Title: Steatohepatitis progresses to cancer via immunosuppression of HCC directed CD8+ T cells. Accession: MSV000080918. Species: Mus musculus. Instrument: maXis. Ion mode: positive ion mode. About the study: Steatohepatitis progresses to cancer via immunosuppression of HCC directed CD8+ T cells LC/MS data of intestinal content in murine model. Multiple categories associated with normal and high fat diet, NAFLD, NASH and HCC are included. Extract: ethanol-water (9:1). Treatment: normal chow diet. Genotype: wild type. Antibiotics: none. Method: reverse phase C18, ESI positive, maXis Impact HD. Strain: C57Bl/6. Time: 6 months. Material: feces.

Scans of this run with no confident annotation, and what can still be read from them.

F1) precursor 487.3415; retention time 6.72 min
minor (5-25%): 88.038 95.086 [C7H11+] 109.101 [C8H13+] 119.088 121.103 149.136 159.112 163.148 [C12H19+] 173.133 [C13H17+] 187.149 [C14H19+] 189.162 192.177 193.183 203.181 217.198 227.186 279.153 301.264 431.206 470.333 472.341 485.281 485.309 487.344 [C30H47O5+ (precursor)]
major (25-60%): 191.177 300.258
dominant (60-100%): 299.258 [C18H35O3+ loss of C12H12O2] 469.331 [C30H45O4+ loss of H2O]
Annotation?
C30H47O5+; most likely C30H46O5 as [M+H]+. No structure assigned. Likely class: Prenol lipids. (p = 0.87).
Candidates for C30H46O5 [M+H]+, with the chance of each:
Quillaic acid, CC1(C)CCC2(C(=O)O)C(O)CC3(C)C(=CCC4C5(C)CCC(O)C(C)(C=O)C5CCC43C)C2C1, p=0.05
CC1(C(=O)O)CCC2(C(=O)O)CCC3(C)C(=CCC4C5(C)CCC(O)C(C)(C)C5CCC43C)C2C1, p=0.05
Quinovic acid, CC1CCC2(C(=O)O)CCC3(C(=O)O)C(=CCC4C5(C)CCC(O)C(C)(C)C5CCC43C)C2C1C, p=0.04
other, p=0.86

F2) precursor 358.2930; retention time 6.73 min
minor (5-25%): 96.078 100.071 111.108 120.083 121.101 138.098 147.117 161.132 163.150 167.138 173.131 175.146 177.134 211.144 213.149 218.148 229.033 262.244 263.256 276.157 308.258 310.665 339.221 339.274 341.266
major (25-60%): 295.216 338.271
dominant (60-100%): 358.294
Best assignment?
Ion formula probably C20H40NO4+. This scan alone may not settle the call.

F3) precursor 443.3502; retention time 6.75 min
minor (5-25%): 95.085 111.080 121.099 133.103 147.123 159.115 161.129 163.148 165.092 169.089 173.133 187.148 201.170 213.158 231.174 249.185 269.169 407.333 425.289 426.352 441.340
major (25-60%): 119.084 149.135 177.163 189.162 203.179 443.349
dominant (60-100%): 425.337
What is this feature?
Composition C29H47O3+; not identified further.

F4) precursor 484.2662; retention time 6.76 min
trace (0-5%): 81.069 95.089 121.100 123.116 136.930 145.101 163.149 201.081 205.197 219.015 260.055 292.686 297.241 299.186 301.262 312.257 437.242 437.270 438.288 443.353 469.327 470.299 481.288 481.330 481.372 484.262 [C21H43NO9P+ (precursor)]
minor (5-25%): 300.260
dominant (60-100%): 299.257 [C18H35O3+ loss of C3H8NO6P]
What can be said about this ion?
Ion formula probably C21H43NO9P+. Likely class: Glycerophospholipids. (p = 0.80)

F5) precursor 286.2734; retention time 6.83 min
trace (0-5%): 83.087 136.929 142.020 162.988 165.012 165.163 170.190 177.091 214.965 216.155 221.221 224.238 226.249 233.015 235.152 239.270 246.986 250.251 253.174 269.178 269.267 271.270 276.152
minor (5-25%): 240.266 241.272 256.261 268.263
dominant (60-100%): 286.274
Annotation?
Composition C17H36NO2+; not identified further.

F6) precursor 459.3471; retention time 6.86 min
minor (5-25%): 133.103 145.103 147.115 159.117 [C12H15+] 161.131 [C12H17+] 175.145 191.182 207.143 231.139 [C15H19O2+] 234.156 251.170 265.178 [C16H25O3+ loss of C13H22O] 299.252 419.212 439.361 459.348 [C29H47O4+ (precursor)]
major (25-60%): 121.102 173.133 [C13H17+] 187.148 [C14H19+] 189.165 201.163 [C15H21+] 247.168 [C16H23O2+] 413.341 [C28H45O2+ loss of CH2O2] 423.326 [C29H43O2+ loss of 2 H2O] 442.339
dominant (60-100%): 177.163 [C13H21+] 233.154 [C15H21O2+] 441.336 [C29H45O3+ loss of H2O]
What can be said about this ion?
C29H47O4+; most likely C29H46O4 as [M+H]+. No structure assigned. Likely class: Prenol lipids. (p = 0.80)

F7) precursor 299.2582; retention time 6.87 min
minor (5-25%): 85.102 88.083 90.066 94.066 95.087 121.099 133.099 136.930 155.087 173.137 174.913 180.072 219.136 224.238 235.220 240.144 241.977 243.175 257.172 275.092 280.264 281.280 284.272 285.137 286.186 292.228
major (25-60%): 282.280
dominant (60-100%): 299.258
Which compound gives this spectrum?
By mass alone: 85.102 C6H13+. No formula scored well. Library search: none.

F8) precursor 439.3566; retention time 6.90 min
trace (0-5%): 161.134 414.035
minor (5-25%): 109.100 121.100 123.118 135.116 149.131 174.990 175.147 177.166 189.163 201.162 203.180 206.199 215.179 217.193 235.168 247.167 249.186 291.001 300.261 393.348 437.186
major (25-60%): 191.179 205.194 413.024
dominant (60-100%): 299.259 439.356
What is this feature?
Composition C30H47O2+; not identified further. This scan alone may not settle the call.
